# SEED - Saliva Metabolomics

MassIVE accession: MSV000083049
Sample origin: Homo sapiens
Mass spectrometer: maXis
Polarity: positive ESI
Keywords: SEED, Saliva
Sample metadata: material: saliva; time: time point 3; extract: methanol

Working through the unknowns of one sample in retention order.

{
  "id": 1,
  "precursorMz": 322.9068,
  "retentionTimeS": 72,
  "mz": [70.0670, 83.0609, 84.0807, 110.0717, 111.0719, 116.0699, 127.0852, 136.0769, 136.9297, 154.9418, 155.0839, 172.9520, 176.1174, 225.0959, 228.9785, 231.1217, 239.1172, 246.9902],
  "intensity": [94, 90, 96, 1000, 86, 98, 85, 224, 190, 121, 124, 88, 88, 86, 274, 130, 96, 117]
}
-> Fragments with one fitting formula: 116.0699 C5H10NO2+, 84.0807 C5H10N+, 83.0609 C4H7N2+.

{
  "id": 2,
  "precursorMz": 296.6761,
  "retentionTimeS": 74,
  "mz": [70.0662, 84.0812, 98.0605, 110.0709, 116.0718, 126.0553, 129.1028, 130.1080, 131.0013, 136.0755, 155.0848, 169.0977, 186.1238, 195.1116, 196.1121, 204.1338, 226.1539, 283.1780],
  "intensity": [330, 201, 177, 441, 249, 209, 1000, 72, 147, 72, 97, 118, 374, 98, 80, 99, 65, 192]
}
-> Fragments with one fitting formula: 84.0812 C5H10N+, 70.0662 C4H8N+.

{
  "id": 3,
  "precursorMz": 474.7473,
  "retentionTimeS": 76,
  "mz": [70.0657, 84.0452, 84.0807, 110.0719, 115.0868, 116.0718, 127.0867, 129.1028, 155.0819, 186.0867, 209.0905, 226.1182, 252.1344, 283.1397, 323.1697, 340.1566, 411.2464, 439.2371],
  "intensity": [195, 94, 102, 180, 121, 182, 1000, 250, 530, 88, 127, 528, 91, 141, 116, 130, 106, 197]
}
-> Fragments with one fitting formula: 116.0718 C5H10NO2+, 115.0868 C5H11N2O+, 84.0807 C5H10N+, 84.0452 C4H6NO+, 70.0657 C4H8N+.

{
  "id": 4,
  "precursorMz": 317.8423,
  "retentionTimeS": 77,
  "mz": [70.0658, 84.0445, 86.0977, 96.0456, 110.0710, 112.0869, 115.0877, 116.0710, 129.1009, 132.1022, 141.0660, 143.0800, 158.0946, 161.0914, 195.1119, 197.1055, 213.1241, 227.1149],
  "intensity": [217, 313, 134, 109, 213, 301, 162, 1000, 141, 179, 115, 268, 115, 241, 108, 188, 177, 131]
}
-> Fragments with one fitting formula: 116.0710 C5H10NO2+, 115.0877 C5H11N2O+, 110.0710 C5H8N3+, 96.0456 C5H6NO+, 86.0977 C5H12N+, 84.0445 C4H6NO+, 70.0658 C4H8N+.

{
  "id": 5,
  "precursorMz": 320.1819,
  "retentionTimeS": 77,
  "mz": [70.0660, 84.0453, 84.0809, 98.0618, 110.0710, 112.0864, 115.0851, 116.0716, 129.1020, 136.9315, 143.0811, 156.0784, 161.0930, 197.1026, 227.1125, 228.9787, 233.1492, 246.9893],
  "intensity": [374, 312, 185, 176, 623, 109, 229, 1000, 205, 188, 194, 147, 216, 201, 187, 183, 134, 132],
  "ann": ["C4H8N+", "C4H6NO+", "C5H10N+", "", "C5H8N3+", "C5H10N3+", "", "C5H10NO2+", "C6H13N2O+ (C7H13NO5 lost)", "", "C6H11N2O2+ (C7H15NO4 lost)", "", "C6H13N2O3+ (C7H13NO3 lost)", "C7H17O6+ (C6H9N3 lost)", "", "", "C10H21N2O4+ (C3H5NO2 lost)", ""]
}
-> Ion formula probably C13H26N3O6+. (p = 0.54)

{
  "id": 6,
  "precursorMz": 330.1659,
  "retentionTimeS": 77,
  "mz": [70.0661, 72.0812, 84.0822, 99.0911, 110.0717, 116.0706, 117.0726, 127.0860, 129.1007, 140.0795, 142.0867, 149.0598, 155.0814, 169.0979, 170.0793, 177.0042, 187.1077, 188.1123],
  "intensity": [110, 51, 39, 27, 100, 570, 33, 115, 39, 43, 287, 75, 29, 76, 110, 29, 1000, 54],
  "ann": ["C4H8N+", "C4H10N+", "", "", "C5H8N3+", "C5H10NO2+", "", "C6H11N2O+", "", "", "C7H12NO2+ (C7H12N2O4 lost)", "C9H9O2+ (C5H15N3O4 lost)", "", "C8H13N2O2+ (C6H11NO4 lost)", "", "", "C8H15N2O3+ (C6H9NO3 lost)", ""]
}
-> [M+H]+ of C14H23N3O6; probably Asp-Val-Pro, CC(C)C(NC(=O)C(N)CC(=O)O)C(=O)N1CCCC1C(=O)O or a near isomer. Likely class: Carboxylic acids and derivatives. (p = 0.72).
Structure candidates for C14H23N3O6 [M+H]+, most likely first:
Asp-Val-Pro, CC(C)C(NC(=O)C(N)CC(=O)O)C(=O)N1CCCC1C(=O)O, p=72%
not listed, p=28%

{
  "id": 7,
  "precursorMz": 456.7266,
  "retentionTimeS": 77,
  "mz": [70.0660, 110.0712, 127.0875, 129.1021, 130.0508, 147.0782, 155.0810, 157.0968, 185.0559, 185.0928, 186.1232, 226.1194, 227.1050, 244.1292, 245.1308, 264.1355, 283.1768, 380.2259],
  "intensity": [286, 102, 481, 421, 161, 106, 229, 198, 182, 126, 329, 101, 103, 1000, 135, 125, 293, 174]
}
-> Fragments with one fitting formula: 130.0508 C5H8NO3+, 127.0875 C6H11N2O+, 70.0660 C4H8N+.

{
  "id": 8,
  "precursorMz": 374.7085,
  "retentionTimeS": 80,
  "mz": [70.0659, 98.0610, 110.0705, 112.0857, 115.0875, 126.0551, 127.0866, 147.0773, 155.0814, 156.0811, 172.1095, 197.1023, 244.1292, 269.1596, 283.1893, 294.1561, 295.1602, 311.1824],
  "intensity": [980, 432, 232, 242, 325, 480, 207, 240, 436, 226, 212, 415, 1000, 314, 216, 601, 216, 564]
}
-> Fragments with one fitting formula: 156.0811 C11H10N+, 115.0875 C5H11N2O+, 98.0610 C5H8NO+, 70.0659 C4H8N+.

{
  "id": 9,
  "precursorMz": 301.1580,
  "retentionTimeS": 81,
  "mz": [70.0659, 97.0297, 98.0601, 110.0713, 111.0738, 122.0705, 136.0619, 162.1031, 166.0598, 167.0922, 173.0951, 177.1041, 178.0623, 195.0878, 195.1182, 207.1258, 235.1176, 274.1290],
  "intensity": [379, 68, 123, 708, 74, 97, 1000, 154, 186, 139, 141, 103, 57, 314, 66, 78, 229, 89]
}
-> Fragments with one fitting formula: 97.0297 C5H5O2+, 70.0659 C4H8N+.

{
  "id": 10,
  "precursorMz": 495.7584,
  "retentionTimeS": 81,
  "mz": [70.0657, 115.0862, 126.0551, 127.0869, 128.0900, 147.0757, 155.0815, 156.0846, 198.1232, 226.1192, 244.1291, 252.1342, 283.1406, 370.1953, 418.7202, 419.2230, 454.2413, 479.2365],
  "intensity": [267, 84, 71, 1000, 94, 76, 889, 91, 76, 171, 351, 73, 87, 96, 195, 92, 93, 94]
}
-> Fragments with one fitting formula: 147.0757 C5H11N2O3+, 115.0862 C5H11N2O+, 70.0657 C4H8N+.

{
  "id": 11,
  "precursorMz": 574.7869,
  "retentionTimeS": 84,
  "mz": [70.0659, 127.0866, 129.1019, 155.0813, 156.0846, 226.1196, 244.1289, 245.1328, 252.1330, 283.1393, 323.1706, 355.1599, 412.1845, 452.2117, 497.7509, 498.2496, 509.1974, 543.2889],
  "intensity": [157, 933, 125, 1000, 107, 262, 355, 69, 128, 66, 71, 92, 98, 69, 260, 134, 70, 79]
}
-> Fragments with one fitting formula: 70.0659 C4H8N+.

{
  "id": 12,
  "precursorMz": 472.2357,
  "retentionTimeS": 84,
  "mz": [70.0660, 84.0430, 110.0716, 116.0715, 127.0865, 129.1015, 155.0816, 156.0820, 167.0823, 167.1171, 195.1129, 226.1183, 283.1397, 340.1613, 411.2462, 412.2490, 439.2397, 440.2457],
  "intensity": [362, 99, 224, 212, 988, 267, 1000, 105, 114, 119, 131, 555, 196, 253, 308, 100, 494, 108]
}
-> Fragments with one fitting formula: 116.0715 C5H10NO2+, 70.0660 C4H8N+.

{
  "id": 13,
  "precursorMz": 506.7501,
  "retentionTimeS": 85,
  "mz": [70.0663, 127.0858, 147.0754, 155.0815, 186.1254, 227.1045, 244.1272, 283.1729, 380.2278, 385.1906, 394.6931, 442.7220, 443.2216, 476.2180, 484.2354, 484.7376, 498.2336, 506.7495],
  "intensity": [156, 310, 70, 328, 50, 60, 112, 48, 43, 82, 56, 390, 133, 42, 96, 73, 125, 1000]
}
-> Fragments with one fitting formula: 70.0663 C4H8N+.

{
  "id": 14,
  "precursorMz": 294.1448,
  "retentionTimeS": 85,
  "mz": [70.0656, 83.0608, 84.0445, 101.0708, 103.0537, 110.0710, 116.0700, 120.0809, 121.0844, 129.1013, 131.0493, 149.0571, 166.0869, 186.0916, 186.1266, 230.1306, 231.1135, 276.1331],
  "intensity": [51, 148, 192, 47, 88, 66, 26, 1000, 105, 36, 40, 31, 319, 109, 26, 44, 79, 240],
  "ann": ["C4H8N+", "C4H7N2+", "C4H6NO+", "C4H9N2O+ (C10H11NO3 lost)", "C8H7+ (C6H13N3O4 lost)", "C5H8N3+ (C9H12O4 lost)", "", "C8H10N+ (C6H10N2O4 lost)", "", "", "C9H7O+ (C5H13N3O3 lost)", "", "C9H12NO2+ (C5H8N2O2 lost)", "C12H12NO+ (C2H8N2O3 lost)", "", "C13H16N3O+ (CH2O2 + H2O lost)", "C13H15N2O2+ (CH5NO2 lost)", "C14H18N3O3+ (H2O lost)"]
}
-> [M+H]+ of C14H19N3O4; probably Gln-Phe, NC(=O)CCC(N)C(=O)NC(Cc1ccccc1)C(=O)O or a near isomer. Likely class: Carboxylic acids and derivatives. (p = 0.75).
Structure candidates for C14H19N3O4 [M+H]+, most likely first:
Gln-Phe, NC(=O)CCC(N)C(=O)NC(Cc1ccccc1)C(=O)O, p=75%
not listed, p=25%

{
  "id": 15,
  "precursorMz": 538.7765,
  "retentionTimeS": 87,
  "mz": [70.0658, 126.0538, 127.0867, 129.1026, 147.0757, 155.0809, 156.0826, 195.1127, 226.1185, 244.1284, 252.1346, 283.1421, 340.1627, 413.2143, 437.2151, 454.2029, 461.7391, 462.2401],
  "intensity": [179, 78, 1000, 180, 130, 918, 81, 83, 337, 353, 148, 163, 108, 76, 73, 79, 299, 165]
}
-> Fragments with one fitting formula: 147.0757 C5H11N2O3+, 70.0658 C4H8N+.
